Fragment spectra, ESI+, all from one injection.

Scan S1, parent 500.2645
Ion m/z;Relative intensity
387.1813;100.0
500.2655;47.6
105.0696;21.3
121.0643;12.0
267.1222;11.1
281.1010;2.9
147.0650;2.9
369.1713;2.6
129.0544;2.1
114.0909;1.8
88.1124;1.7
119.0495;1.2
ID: Formula candidates: C28H38NO7+ (score 0.86, explains 100%). If C28H38NO7+: main product ions: 387.1813 C22H27O6+, 267.1222 C14H19O5+, 121.0643 C8H9O+, 105.0696 C8H9+. Retention 0.5 min.

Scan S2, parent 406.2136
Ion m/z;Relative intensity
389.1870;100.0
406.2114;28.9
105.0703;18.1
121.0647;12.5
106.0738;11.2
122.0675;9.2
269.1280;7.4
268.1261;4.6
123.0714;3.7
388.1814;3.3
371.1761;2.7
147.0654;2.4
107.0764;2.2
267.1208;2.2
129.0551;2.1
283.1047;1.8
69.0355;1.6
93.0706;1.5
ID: Best ion formula, uncertain: C22H30NO6+. The selected precursor is its M+2 isotope peak. Retention 0.6 min.

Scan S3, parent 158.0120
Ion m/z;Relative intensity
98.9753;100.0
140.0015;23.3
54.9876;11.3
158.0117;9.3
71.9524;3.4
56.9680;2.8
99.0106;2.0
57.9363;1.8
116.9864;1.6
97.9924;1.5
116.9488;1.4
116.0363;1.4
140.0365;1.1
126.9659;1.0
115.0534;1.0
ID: Likely inorganic or metal-containing ion. Confidence 0.80. Retention 0.2 min.

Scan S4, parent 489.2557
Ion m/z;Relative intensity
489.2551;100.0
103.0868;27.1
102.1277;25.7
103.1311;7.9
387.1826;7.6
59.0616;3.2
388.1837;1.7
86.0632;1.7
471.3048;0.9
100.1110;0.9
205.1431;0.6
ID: Fragments with one fitting formula: 103.0868 C4H11N2O+, 102.1277 C6H16N+. Retention 0.5 min.

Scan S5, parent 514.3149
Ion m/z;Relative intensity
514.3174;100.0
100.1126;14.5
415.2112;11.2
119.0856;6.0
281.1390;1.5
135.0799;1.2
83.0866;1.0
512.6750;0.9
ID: Fragments with one fitting formula: 119.0856 C9H11+, 100.1126 C6H14N+. Formula candidates: C23H49NO9P+ (score 0.34, explains 86%); C30H44NO6+ (score 0.10, explains 86%). Retention 0.7 min.

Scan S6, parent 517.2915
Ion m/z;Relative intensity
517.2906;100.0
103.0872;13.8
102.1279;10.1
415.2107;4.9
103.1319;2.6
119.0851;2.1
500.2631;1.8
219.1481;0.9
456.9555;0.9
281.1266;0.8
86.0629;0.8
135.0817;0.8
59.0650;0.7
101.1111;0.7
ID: Precursor loses NH3 to 500.2631. Fragments with one fitting formula: 119.0851 C9H11+, 102.1279 C6H16N+. Retention 0.7 min.

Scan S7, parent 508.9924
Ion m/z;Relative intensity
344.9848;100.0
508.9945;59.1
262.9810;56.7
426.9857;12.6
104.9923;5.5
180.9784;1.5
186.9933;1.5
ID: Likely inorganic or metal-containing ion. Confidence 0.80. Retention 0.4 min.

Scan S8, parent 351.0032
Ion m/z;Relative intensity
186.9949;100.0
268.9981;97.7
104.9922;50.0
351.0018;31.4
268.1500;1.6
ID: Likely salt cluster ion: C8H12O8Na5+. Confidence 0.88. Retention 0.4 min.

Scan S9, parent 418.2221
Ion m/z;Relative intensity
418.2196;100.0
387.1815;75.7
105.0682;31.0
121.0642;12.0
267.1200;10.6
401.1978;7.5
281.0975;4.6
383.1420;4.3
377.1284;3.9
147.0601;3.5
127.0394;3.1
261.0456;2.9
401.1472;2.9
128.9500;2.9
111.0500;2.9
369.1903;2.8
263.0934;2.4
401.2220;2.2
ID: Best ion formula, uncertain: C23H32NO6+. The call may need more than this one scan. Retention 0.5 min.

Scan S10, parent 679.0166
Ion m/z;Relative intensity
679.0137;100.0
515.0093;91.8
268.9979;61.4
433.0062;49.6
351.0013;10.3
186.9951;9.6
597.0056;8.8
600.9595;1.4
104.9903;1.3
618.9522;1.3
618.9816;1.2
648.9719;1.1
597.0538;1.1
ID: Likely salt cluster ion: C16H24O16Na9+. Confidence 0.87. Retention 0.4 min.

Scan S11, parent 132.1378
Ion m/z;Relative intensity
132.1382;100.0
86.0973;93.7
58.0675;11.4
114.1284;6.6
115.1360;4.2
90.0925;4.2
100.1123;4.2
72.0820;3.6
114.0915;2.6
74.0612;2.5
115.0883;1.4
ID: Best ion formula, uncertain: C7H18NO+. A better scan would help confirm this. Retention 0.4 min.

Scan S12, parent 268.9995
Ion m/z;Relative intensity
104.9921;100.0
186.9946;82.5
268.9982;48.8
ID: Likely salt cluster ion: C6H9O6Na4+. Confidence 0.97. Retention 0.4 min.

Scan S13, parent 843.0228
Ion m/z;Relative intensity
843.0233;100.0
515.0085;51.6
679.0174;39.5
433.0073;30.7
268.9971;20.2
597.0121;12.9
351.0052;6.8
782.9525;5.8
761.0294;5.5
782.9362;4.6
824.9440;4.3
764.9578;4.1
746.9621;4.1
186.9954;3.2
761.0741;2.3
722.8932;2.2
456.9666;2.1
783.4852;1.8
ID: Likely salt cluster ion: C20H30O20Na11+. Confidence 0.83. Retention 0.4 min.

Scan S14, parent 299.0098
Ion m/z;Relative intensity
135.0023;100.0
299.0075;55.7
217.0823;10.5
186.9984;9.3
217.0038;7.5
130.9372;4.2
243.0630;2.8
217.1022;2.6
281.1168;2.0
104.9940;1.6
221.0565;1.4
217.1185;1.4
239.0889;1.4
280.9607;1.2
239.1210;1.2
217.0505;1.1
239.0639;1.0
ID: Formula candidates: C7H12N2O7PS+ (score 0.09, explains 45%). Retention 0.4 min.

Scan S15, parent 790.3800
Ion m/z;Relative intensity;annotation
387.1820;100.0;C25H25NO3+•
404.2083;60.4;
790.3827;26.7;precursor
267.1234;8.7;C14H19O5+
105.0704;4.7;C8H9+
121.0651;2.8;
281.1035;2.5;
369.1711;2.5;
147.0654;1.1;
ID: Likely formula C22H26O6 ([2M+NH4]+, ion C44H56NO12+). Another ion of the same compound would help confirm this. Confidence 0.78. Retention 0.5 min.

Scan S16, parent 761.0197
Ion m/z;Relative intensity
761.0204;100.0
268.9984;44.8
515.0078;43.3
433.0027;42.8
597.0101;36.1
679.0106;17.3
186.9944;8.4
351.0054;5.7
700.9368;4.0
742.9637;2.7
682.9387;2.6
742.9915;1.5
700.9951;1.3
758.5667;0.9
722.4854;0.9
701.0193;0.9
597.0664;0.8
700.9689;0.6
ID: Likely salt cluster ion: C18H27O18Na10+. Confidence 0.86. Retention 0.4 min.

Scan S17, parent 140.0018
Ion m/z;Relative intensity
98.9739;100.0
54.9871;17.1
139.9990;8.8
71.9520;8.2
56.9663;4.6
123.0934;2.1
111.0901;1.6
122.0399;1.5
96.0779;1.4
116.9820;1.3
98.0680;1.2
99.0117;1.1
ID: Likely inorganic or metal-containing ion. Confidence 0.80. Retention 0.2 min.

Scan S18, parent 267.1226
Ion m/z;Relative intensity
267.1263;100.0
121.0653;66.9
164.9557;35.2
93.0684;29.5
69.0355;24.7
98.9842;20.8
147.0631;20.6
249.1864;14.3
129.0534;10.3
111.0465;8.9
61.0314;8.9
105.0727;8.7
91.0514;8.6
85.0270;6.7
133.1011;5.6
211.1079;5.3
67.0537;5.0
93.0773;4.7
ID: Precursor loses C6H10O4 to 121.0653. Fragments with one fitting formula: 133.1011 C10H13+, 121.0653 C8H9O+, 67.0537 C5H7+. Retention 0.6 min.

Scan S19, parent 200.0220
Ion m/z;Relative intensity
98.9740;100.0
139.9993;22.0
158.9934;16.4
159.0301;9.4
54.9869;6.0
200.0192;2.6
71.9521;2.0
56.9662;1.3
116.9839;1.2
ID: Likely calcium adduct ion: CaC6H10NO4+. Confidence 0.80. Retention 0.1 min.

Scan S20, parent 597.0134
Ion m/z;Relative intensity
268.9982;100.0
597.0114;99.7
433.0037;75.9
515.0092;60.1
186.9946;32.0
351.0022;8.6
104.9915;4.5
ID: Likely salt cluster ion: C14H21O14Na8+. Confidence 0.87. Retention 0.4 min.

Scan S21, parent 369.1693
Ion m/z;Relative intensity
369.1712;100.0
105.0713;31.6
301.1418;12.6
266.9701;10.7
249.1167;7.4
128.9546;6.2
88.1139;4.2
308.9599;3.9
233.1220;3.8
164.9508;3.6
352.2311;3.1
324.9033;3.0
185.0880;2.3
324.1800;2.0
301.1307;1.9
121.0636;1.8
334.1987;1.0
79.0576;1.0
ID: Best ion formula, uncertain: C22H25O5+. Another ion of the same compound would help confirm this. Retention 0.6 min.

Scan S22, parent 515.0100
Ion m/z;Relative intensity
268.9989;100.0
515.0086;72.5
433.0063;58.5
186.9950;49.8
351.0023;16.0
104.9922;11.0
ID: Likely salt cluster ion: C12H18O12Na7+. Confidence 0.92. Retention 0.4 min.

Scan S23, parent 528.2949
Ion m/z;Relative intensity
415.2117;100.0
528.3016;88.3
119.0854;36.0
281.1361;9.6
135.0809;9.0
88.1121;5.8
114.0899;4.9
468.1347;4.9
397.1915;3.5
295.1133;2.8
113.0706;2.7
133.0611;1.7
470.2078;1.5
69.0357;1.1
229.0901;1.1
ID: Fragments with one fitting formula: 135.0809 C9H11O+, 119.0854 C9H11+, 88.1121 C5H14N+. Retention 0.7 min.

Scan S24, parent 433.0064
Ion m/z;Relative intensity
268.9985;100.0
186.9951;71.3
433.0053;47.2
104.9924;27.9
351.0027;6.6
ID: Likely salt cluster ion: C10H15O10Na6+. Confidence 0.83. Retention 0.4 min.

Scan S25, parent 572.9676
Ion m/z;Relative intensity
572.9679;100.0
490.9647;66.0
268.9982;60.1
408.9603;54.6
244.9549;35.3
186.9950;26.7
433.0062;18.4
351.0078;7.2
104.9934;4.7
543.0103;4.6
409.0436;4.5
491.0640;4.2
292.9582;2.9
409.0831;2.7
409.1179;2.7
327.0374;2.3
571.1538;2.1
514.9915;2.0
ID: Likely salt cluster ion: C12H18O12ClNa8+. Confidence 0.82. Retention 0.4 min.

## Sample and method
Source: Mus musculus
Run type: standard
Strain: C57BL/6
Material: lipid standards
Study: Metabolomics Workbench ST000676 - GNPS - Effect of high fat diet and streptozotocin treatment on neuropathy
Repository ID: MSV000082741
